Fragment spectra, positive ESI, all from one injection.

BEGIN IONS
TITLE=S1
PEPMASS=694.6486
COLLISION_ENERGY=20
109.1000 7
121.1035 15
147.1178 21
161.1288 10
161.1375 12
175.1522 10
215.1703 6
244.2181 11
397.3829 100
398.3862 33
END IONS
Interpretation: [M+NH4]+ of C47H80O2; probably SE 29:1/18:2, CCCCCC=CCC=CCCCCCCCC(=O)OC1CCC2(C)C(=CCC3C2CCC2(C)C(C(C)CCC(CC)C(C)C)CCC32)C1 or a near isomer. Confidence 0.75. tR 566 s.
Annotated peaks: m/z 397.3829 C29H49+; m/z 147.1178 C11H15+; m/z 109.1000 C8H13+
Structure candidates for C47H80O2 [M+NH4]+, most likely first: 0.21 CCCCCCC=CC=CCCCCCCCC(=O)OC1CCC2(C)C(=CCC3C2CCC2(C)C(C(C)CCC(CC)C(C)C)CCC32)C1; 0.17 SE 29:1/18:2, CCCCCC=CCC=CCCCCCCCC(=O)OC1CCC2(C)C(=CCC3C2CCC2(C)C(C(C)CCC(CC)C(C)C)CCC32)C1; 0.06 CC=C(CCC(C)C1CCC2C3CC=C4CC(OC(=O)CCCCCCCC=CCCCCCCCC)CCC4(C)C3CCC12C)C(C)C; 0.04 CCCCCCCCCC=CCCCCCCCC(=O)OC1CCC2(C)C(=CCC3C2CCC2(C)C(C(C)C=CC(C)C(C)C)CCC32)C1; 0.52 something else

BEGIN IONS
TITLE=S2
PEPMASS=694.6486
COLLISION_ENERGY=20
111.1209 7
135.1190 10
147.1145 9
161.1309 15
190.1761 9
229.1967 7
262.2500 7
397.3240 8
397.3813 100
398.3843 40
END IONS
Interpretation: Tentatively SE 29:1/18:2, CCCCCC=CCC=CCCCCCCCC(=O)OC1CCC2(C)C(=CCC3C2CCC2(C)C(C(C)CCC(CC)C(C)C)CCC32)C1 or a related isomer (C47H80O2, [M+NH4]+). Class: Steroids and steroid derivatives. A better scan would help confirm this. Confidence 0.69. tR 567 s.
Annotated peaks: m/z 397.3813 C29H49+; m/z 229.1967 C17H25+; m/z 161.1309 C12H17+
Structure candidates for C47H80O2 [M+NH4]+, most likely first: 0.20 SE 29:1/18:2, CCCCCC=CCC=CCCCCCCCC(=O)OC1CCC2(C)C(=CCC3C2CCC2(C)C(C(C)CCC(CC)C(C)C)CCC32)C1; 0.15 CCCCCCC=CC=CCCCCCCCC(=O)OC1CCC2(C)C(=CCC3C2CCC2(C)C(C(C)CCC(CC)C(C)C)CCC32)C1; 0.04 CCCCCCCCCC=CCCCCCCCC(=O)OC1CCC2(C)C(=CCC3C2CCC2(C)C(C(C)C=CC(C)C(C)C)CCC32)C1; 0.04 CC=C(CCC(C)C1CCC2C3CC=C4CC(OC(=O)CCCCCCCC=CCCCCCCCC)CCC4(C)C3CCC12C)C(C)C; 0.57 something else

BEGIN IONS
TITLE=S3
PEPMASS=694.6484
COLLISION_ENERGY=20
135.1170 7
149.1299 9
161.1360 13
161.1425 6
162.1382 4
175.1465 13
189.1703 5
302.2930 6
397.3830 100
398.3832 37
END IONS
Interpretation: [M+NH4]+ of C47H80O2; probably SE 29:1/18:2, CCCCCC=CCC=CCCCCCCCC(=O)OC1CCC2(C)C(=CCC3C2CCC2(C)C(C(C)CCC(CC)C(C)C)CCC32)C1 or a near isomer. Confidence 0.75. tR 567 s.
Annotated peaks: m/z 397.3830 C29H49+; m/z 175.1465 C13H19+; m/z 135.1170 C10H15+
Structure candidates for C47H80O2 [M+NH4]+, most likely first: 0.26 SE 29:1/18:2, CCCCCC=CCC=CCCCCCCCC(=O)OC1CCC2(C)C(=CCC3C2CCC2(C)C(C(C)CCC(CC)C(C)C)CCC32)C1; 0.19 CCCCCCC=CC=CCCCCCCCC(=O)OC1CCC2(C)C(=CCC3C2CCC2(C)C(C(C)CCC(CC)C(C)C)CCC32)C1; 0.05 CCCCCCCCCC=CCCCCCCCC(=O)OC1CCC2(C)C(=CCC3C2CCC2(C)C(C(C)C=CC(C)C(C)C)CCC32)C1; 0.05 CC=C(CCC(C)C1CCC2C3CC=C4CC(OC(=O)CCCCCCCC=CCCCCCCCC)CCC4(C)C3CCC12C)C(C)C; 0.45 something else

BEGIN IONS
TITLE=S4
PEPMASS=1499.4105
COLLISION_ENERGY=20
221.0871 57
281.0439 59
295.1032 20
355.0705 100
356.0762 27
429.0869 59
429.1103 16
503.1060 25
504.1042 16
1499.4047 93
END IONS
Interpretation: Likely siloxane background ion. Confidence 0.95. tR 594 s.

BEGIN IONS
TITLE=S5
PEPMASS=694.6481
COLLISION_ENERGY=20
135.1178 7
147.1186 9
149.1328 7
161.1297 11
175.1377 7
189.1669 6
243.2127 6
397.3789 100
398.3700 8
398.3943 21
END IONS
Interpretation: Tentatively SE 29:1/18:2, CCCCCC=CCC=CCCCCCCCC(=O)OC1CCC2(C)C(=CCC3C2CCC2(C)C(C(C)CCC(CC)C(C)C)CCC32)C1 or a related isomer (C47H80O2, [M+NH4]+). Class: Steroids and steroid derivatives. Confidence 0.54. tR 564 s.
Annotated peaks: m/z 397.3789 C29H49+; m/z 243.2127 C18H27+; m/z 149.1328 C11H17+; m/z 135.1178 C10H15+
Structure candidates for C47H80O2 [M+NH4]+, most likely first: 0.54 SE 29:1/18:2, CCCCCC=CCC=CCCCCCCCC(=O)OC1CCC2(C)C(=CCC3C2CCC2(C)C(C(C)CCC(CC)C(C)C)CCC32)C1; 0.46 something else

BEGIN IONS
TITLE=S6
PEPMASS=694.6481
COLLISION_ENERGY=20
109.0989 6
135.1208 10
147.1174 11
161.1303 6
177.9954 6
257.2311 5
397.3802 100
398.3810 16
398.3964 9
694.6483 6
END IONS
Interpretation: Tentatively SE 29:1/18:2, CCCCCC=CCC=CCCCCCCCC(=O)OC1CCC2(C)C(=CCC3C2CCC2(C)C(C(C)CCC(CC)C(C)C)CCC32)C1 or a related isomer (C47H80O2, [M+NH4]+). Confidence 0.54. tR 564 s.
Annotated peaks: m/z 694.6483 C47H84NO2+ (precursor); m/z 398.3964 C25H52NO2+; m/z 397.3802 C29H49+; m/z 147.1174 C11H15+
Structure candidates for C47H80O2 [M+NH4]+, most likely first: 0.54 SE 29:1/18:2, CCCCCC=CCC=CCCCCCCCC(=O)OC1CCC2(C)C(=CCC3C2CCC2(C)C(C(C)CCC(CC)C(C)C)CCC32)C1; 0.46 something else

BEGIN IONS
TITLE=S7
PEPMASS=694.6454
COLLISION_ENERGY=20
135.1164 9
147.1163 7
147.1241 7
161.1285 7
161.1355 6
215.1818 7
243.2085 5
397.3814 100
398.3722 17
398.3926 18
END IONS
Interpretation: Likely formula C47H80O2 ([M+NH4]+, ion C47H84NO2+). Confidence 0.98. tR 561 s.
Annotated peaks: m/z 397.3814 C29H49+; m/z 243.2085 C18H27+; m/z 147.1163 C11H15+; m/z 135.1164 C10H15+
Structure candidates for C47H80O2 [M+NH4]+, most likely first: 0.22 SE 29:1/18:2, CCCCCC=CCC=CCCCCCCCC(=O)OC1CCC2(C)C(=CCC3C2CCC2(C)C(C(C)CCC(CC)C(C)C)CCC32)C1; 0.10 CCCCCCC=CC=CCCCCCCCC(=O)OC1CCC2(C)C(=CCC3C2CCC2(C)C(C(C)CCC(CC)C(C)C)CCC32)C1; 0.08 CC=C(CCC(C)C1CCC2C3CC=C4CC(OC(=O)CCCCCCCC=CCCCCCCCC)CCC4(C)C3CCC12C)C(C)C; 0.07 CCCCCCCCCC=CCCCCCCCC(=O)OC1CCC2(C)C(=CCC3C2CCC2(C)C(C(C)C=CC(C)C(C)C)CCC32)C1; 0.53 something else

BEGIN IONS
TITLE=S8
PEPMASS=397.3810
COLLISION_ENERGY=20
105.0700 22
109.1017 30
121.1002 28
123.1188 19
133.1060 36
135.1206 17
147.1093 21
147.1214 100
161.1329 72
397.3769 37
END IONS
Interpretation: Composition C29H49+; not identified further. May be an in-source fragment. Much of the strong signal is not assigned to this ion. tR 564 s.

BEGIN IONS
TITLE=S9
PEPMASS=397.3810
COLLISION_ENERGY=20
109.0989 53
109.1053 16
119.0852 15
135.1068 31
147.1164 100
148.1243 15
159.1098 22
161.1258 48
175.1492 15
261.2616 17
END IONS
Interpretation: Ion formula probably C29H49+. May be an in-source fragment. Much of the strong signal is not assigned to this ion. tR 563 s.

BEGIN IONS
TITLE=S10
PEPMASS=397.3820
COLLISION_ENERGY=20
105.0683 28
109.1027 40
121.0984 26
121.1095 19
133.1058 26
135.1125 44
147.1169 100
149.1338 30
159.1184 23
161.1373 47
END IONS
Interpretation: Composition C29H49+; not identified further. May be an in-source fragment. Much of the strong signal is not assigned to this ion. tR 565 s.

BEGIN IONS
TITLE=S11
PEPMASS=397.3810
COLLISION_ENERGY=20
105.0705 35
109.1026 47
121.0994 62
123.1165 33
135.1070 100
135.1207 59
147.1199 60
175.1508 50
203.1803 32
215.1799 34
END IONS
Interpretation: Ion formula probably C29H49+. May be an in-source fragment. Much of the strong signal is not assigned to this ion. tR 564 s.

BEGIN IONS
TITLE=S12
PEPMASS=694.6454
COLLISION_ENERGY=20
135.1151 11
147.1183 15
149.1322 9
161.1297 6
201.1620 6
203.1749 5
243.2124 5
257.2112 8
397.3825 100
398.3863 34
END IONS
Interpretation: Tentatively SE 29:1/18:2, CCCCCC=CCC=CCCCCCCCC(=O)OC1CCC2(C)C(=CCC3C2CCC2(C)C(C(C)CCC(CC)C(C)C)CCC32)C1 or a related isomer (C47H80O2, [M+NH4]+). Confidence 0.50. tR 562 s.
Annotated peaks: m/z 397.3825 C29H49+; m/z 243.2124 C18H27+; m/z 201.1620 C15H21+; m/z 149.1322 C11H17+; m/z 147.1183 C11H15+
Structure candidates for C47H80O2 [M+NH4]+, most likely first: 0.50 SE 29:1/18:2, CCCCCC=CCC=CCCCCCCCC(=O)OC1CCC2(C)C(=CCC3C2CCC2(C)C(C(C)CCC(CC)C(C)C)CCC32)C1; 0.50 something else

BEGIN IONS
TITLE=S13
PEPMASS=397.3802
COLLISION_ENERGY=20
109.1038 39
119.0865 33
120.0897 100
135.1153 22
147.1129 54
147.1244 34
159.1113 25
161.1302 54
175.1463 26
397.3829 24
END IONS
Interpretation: Composition C29H49+; not identified further. May be an in-source fragment. Much of the strong signal is not assigned to this ion. tR 562 s.

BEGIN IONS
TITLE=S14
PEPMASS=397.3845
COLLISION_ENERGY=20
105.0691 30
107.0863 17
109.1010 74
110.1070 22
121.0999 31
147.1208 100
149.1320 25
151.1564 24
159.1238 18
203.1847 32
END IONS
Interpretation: Composition C29H49+; not identified further. A better scan would help confirm this. Much of the strong signal is not assigned to this ion. tR 566 s.

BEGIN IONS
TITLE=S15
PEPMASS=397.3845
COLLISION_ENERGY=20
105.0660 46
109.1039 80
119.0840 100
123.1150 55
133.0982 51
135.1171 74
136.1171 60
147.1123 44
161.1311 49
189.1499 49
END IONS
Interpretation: Composition C29H49+; not identified further. May be an in-source fragment. Much of the strong signal is not assigned to this ion. tR 566 s.

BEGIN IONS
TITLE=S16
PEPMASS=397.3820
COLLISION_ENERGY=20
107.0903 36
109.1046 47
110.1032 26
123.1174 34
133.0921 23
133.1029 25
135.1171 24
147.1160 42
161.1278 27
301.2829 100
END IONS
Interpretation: Composition C29H49+; not identified further. May be an in-source fragment. Much of the strong signal is not assigned to this ion. tR 566 s.

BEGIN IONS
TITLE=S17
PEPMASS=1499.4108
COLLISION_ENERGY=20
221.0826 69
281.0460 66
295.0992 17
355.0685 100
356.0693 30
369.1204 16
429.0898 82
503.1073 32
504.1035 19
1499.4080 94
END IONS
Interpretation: Likely siloxane background ion. Confidence 0.95. tR 596 s.

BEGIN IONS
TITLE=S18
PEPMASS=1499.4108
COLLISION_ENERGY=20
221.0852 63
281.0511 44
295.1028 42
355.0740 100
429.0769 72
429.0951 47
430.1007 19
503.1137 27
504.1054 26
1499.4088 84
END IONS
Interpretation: Likely siloxane background ion. Confidence 0.95. tR 596 s.

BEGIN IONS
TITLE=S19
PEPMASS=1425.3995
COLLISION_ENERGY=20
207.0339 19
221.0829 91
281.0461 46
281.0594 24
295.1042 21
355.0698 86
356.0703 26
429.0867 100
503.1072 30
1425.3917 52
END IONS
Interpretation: Likely siloxane background ion. Confidence 0.95. tR 573 s.

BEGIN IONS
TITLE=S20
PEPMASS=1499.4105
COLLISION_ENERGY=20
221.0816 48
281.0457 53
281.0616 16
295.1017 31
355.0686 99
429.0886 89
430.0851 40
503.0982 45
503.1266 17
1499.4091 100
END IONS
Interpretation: Likely siloxane background ion. Confidence 0.95. tR 594 s.

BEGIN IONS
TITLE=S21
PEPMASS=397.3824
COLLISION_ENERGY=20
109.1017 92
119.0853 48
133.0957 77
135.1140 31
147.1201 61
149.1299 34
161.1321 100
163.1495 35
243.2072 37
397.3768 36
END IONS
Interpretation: Composition C29H49+; not identified further. May be an in-source fragment. Much of the strong signal is not assigned to this ion. tR 563 s.

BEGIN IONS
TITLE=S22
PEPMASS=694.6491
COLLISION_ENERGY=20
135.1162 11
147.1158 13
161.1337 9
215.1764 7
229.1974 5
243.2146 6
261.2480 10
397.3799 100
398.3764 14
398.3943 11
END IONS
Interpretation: Likely formula C47H80O2 ([M+NH4]+, ion C47H84NO2+). Confidence 0.94. tR 566 s.
Annotated peaks: m/z 398.3764 C28H48N+; m/z 397.3799 C29H49+; m/z 229.1974 C17H25+; m/z 161.1337 C12H17+; m/z 147.1158 C11H15+; m/z 135.1162 C10H15+
Structure candidates for C47H80O2 [M+NH4]+, most likely first: 0.30 SE 29:1/18:2, CCCCCC=CCC=CCCCCCCCC(=O)OC1CCC2(C)C(=CCC3C2CCC2(C)C(C(C)CCC(CC)C(C)C)CCC32)C1; 0.03 CCCCCC=CCC=CCCCCCCCC(=O)OC1CCC2(C)C3CCC4(C)C(CCC4C(C)CCC(C)C(C)C)C3=CCC2C1C (in silico); 0.67 something else

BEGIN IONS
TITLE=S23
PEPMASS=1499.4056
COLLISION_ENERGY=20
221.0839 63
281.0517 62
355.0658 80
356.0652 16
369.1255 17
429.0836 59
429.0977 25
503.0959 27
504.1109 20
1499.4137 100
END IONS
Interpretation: Likely siloxane background ion. Confidence 0.95. tR 593 s.

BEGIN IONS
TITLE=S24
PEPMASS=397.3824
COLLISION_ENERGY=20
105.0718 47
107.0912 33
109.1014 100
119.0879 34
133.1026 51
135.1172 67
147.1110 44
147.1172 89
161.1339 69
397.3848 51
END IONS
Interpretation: Composition C29H49+; not identified further. May be an in-source fragment. tR 564 s.

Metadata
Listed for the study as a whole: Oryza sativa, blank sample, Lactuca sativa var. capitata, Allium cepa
Mass spectrometer: Waters Xevo G2 Q-Tof
Run details: organism: Lindera praecox; tissue: fruit
Project: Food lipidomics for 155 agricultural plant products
